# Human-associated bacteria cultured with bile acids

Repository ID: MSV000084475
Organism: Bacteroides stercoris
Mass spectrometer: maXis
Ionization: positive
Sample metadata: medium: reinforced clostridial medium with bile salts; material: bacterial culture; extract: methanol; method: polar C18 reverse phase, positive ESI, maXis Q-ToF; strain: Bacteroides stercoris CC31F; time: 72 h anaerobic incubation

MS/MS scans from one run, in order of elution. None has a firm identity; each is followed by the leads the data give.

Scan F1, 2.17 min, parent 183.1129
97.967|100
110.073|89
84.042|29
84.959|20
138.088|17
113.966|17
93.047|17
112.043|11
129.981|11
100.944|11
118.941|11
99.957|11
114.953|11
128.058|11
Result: Ion formula probably C9H15N2O2+. Much of the strong signal is not assigned to this ion.

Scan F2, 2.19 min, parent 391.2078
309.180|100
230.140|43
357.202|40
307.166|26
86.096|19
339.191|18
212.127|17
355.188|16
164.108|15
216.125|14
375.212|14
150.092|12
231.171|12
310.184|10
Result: Ion C17H31N2O8+, likely [M+H]+ of C17H30N2O8; structure open. Likely class: Carboxylic acids and derivatives. This scan alone may not settle the call.
Ranked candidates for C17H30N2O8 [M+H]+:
- CC(C)CC(NCC(=O)C(O)C(O)C(O)CO)C(=O)N1CCCC1C(=O)O (in silico) 14%
- other 86%
Peak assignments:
- 86.096 C5H12N+
- 150.092 C9H12NO+
- 164.108 C10H14NO+
- 212.127 C11H18NO3+
- 230.140 C11H20NO4+
- 231.171 C11H23N2O3+
- 307.166 C16H23N2O4+
- 309.180 C16H25N2O4+
- 355.188 C17H27N2O6+

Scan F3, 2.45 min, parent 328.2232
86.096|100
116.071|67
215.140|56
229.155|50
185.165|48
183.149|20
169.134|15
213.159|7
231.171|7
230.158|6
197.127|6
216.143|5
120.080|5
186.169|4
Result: Ion C16H30N3O4+, likely [M+H]+ of C16H29N3O4; structure open. Likely class: Carboxylic acids and derivatives.
Ranked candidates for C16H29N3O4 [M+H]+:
- Val-Leu-Pro, CC(C)CC(NC(=O)C(N)C(C)C)C(=O)N1CCCC1C(=O)O 30%
- Val-Ile-Pro, CCC(C)C(NC(=O)C(N)C(C)C)C(=O)N1CCCC1C(=O)O 11%
- Diprotin B, CC(C)CC(NC(=O)C1CCCN1C(=O)C(N)C(C)C)C(=O)O 6%
- Leu-Val-Pro, CC(C)CC(N)C(=O)NC(C(=O)N1CCCC1C(=O)O)C(C)C 3%
- CCC(C)C(NC(=O)C1CCCN1C(=O)C(N)C(C)C)C(=O)O 3%
- other 47%
Peak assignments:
- 86.096 C5H12N+
- 116.071 C5H10NO2+
- 120.080 C8H10N+
- 169.134 C9H17N2O+
- 183.149 C10H19N2O+
- 185.165 C10H21N2O+
- 197.127 C10H17N2O2+
- 213.159 C11H21N2O2+
- 215.140 C10H19N2O3+
- 229.155 C11H21N2O3+
- 231.171 C11H23N2O3+

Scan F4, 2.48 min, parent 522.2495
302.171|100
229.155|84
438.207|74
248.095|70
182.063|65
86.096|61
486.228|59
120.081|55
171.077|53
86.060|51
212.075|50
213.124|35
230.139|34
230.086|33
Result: Mass differences fit 2 H2O to 486.228. By mass alone: 120.081 C8H10N+, 86.096 C5H12N+, 86.060 C4H8NO+. Commonly read as 120.081 (phenylalanine immonium), 86.096 (leucine or isoleucine immonium), though other structures fit. No confident formula. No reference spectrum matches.

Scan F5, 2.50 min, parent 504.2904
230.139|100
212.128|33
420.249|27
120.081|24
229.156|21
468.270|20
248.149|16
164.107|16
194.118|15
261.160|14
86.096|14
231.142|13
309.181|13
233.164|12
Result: Ion C23H42N3O9+, likely [M+H]+ of C23H41N3O9; structure open. Likely class: Carboxylic acids and derivatives. This scan alone may not settle the call.
Peak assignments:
- 86.096 C5H12N+
- 120.081 C8H10N+
- 164.107 C10H14NO+
- 194.118 C11H16NO2+
- 212.128 C11H18NO3+
- 229.156 C11H21N2O3+
- 230.139 C11H20NO4+
- 233.164 C14H21N2O+
- 248.149 C11H22NO5+
- 261.160 C15H21N2O2+
- 309.181 C16H25N2O4+
- 420.249 C22H34N3O5+
- 468.270 C23H38N3O7+

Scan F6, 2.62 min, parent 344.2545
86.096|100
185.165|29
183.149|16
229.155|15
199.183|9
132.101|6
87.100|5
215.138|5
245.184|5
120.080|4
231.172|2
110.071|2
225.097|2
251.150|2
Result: [M+H]+ of C17H33N3O4; a weak lead is Leu-Val-Ile, CCC(C)C(NC(=O)C(NC(=O)C(N)CC(C)C)C(C)C)C(=O)O or something close to it. Likely class: Polypeptides.
Peak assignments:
- 86.096 C5H12N+
- 132.101 C6H14NO2+
- 183.149 C10H19N2O+
- 185.165 C10H21N2O+
- 215.138 C10H19N2O3+
- 229.155 C11H21N2O3+
- 245.184 C12H25N2O3+

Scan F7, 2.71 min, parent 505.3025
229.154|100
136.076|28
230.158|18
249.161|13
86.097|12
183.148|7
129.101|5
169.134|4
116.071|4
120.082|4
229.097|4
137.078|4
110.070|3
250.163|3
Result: [M+H]+ of C26H40N4O6; a weak lead is CCC(C)C(NC(=O)C1CCCN1C(=O)C(NC(=O)C(N)Cc1ccc(O)cc1)C(C)CC)C(=O)O or something close to it.
Ranked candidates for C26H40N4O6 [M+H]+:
- CCC(C)C(NC(=O)C1CCCN1C(=O)C(NC(=O)C(N)Cc1ccc(O)cc1)C(C)CC)C(=O)O 38%
- CCC(C)C(NC(=O)C1CCCN1C(=O)C(CC(C)C)NC(=O)C(N)Cc1ccc(O)cc1)C(=O)O (in silico) 3%
- CCC(C)C(NC(=O)C(N)Cc1ccc(O)cc1)C(=O)N1CCCC1C(=O)NC(CC(C)C)C(=O)O (in silico) 3%
- other 56%
Peak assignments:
- 86.097 C5H12N+
- 136.076 C8H10NO+
- 183.148 C10H19N2O+
- 229.154 C11H21N2O3+
- 249.161 C14H21N2O2+

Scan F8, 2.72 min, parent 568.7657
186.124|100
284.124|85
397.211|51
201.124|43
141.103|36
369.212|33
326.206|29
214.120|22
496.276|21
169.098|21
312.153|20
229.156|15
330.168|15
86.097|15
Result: By mass alone: 141.103 C7H13N2O+, 86.097 C5H12N+. No confident formula. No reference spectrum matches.

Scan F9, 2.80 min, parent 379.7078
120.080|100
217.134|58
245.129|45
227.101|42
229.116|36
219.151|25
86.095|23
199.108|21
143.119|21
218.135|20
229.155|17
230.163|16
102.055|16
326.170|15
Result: By mass alone: 120.080 C8H10N+, 102.055 C4H8NO2+. Commonly read as 120.080 (phenylalanine immonium), though other structures fit. No confident formula. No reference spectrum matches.

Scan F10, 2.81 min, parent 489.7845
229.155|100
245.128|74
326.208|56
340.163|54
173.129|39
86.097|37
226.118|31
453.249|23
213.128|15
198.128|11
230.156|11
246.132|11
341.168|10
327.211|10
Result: By mass alone: 86.097 C5H12N+. Commonly read as 86.097 (leucine or isoleucine immonium), though other structures fit. No confident formula. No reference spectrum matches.

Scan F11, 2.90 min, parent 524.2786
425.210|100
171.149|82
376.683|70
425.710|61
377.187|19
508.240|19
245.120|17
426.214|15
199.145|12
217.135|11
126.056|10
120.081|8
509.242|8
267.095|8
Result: By mass alone: 171.149 C9H19N2O+, 120.081 C8H10N+. No confident formula. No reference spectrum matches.

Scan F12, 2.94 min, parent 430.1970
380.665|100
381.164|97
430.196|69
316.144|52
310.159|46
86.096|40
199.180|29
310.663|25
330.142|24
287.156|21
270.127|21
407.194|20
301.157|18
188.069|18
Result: By mass alone: 86.096 C5H12N+. Commonly read as 86.096 (leucine or isoleucine immonium), though other structures fit. No confident formula. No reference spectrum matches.

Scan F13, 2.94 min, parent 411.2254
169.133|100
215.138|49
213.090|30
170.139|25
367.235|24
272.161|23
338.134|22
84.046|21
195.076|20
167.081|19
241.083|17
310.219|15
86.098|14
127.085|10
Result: Ion formula probably C19H31N4O6+. This scan alone may not settle the call.
Peak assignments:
- 167.081 C8H11N2O2+
- 169.133 C9H17N2O+
- 195.076 C9H11N2O3+
- 215.138 C10H19N2O3+
- 241.083 C10H13N2O5+
- 272.161 C12H22N3O4+
- 338.134 C15H20N3O6+
- 367.235 C18H31N4O4+

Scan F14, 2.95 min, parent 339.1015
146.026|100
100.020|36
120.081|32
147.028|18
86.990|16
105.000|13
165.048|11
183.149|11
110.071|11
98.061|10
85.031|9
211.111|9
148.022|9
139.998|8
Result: Ion formula probably C15H19N2O5S+. This scan alone may not settle the call.

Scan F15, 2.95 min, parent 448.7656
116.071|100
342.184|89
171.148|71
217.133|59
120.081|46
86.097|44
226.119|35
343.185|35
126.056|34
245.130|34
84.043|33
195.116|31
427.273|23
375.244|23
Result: By mass alone: 120.081 C8H10N+, 116.071 C5H10NO2+, 86.097 C5H12N+. Commonly read as 120.081 (phenylalanine immonium), 86.097 (leucine or isoleucine immonium), though other structures fit. No confident formula. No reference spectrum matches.
